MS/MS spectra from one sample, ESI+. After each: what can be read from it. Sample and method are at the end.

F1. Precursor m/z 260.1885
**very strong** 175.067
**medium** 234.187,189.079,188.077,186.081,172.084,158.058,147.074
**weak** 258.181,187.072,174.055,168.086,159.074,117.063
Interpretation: Likely calcium adduct ion: CaC12H30NO2+. RT 7.3 min.

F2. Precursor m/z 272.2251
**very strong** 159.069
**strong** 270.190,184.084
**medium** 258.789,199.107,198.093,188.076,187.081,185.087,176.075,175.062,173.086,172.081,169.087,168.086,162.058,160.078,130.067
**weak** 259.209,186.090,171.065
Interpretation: Ion formula probably C15H30NO3+. This scan alone may not settle the call. Some main peaks are unassigned, so the spectrum may be mixed. RT 7.3 min.

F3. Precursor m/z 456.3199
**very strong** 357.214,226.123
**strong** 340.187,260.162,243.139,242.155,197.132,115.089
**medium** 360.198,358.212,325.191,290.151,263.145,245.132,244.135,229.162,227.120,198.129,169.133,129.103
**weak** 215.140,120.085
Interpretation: Ion formula probably C22H42N5O5+. This ion alone may not settle the call. RT 2.3 min.
Assigned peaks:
- 129.103 C6H13N2O+
- 169.133 C9H17N2O+
- 197.132 C15H17+
- 198.129 C14H16N+
- 215.140 C10H19N2O3+
- 226.123 C15H16NO+
- 227.120 C14H15N2O+
- 242.155 C16H20NO+
- 243.139 C16H19O2+
- 244.135 C15H18NO2+
- 245.132 C19H17+
- 260.162 C11H22N3O4+
- 340.187 C16H26N3O5+
- 357.214 C16H29N4O5+ (C6H13N lost)
- 358.212 C15H28N5O5+ (C7H14 lost)

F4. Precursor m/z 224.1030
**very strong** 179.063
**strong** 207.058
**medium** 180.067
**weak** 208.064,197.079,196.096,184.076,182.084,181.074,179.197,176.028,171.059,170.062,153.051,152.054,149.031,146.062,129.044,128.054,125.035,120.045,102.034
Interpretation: Ion formula probably C13H11N4+. What was isolated is the M+1 isotope of that ion. RT 3.0 min.

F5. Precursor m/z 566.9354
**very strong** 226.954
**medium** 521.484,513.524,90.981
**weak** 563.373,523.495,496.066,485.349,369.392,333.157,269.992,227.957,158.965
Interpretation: Reads as inorganic or metal-containing ion. This scan alone may not settle the call. RT 8.5 min.

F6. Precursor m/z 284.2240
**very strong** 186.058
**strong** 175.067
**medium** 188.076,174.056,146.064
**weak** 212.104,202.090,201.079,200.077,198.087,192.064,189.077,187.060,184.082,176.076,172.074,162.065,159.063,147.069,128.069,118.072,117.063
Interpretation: Likely calcium adduct ion: CaC15H34NO+. RT 4.8 min.

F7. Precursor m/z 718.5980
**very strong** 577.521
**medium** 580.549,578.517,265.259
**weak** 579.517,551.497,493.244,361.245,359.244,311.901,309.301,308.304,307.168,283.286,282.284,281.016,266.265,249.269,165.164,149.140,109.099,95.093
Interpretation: Ion formula probably C44H80NO6+. RT 6.0 min.
Assigned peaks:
- 109.099 C8H13+
- 165.164 C12H21+
- 307.168 C21H23O2+
- 359.244 C19H35O6+
- 551.497 C35H67O4+
- 577.521 C37H69O4+
- 578.517 C36H68NO4+
- 580.549 C40H70NO+

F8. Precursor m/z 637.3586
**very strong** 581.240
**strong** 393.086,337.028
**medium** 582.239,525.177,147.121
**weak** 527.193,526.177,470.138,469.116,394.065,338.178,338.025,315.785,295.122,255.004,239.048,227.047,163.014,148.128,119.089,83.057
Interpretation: Ion formula probably C33H53N2O8S+. This spectrum alone may not be enough to confirm it. Some main peaks are unassigned, so the spectrum may be mixed. RT 6.2 min.

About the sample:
Source: Pseudomonas aeruginosa
Instrument: microTOF LC
Preparation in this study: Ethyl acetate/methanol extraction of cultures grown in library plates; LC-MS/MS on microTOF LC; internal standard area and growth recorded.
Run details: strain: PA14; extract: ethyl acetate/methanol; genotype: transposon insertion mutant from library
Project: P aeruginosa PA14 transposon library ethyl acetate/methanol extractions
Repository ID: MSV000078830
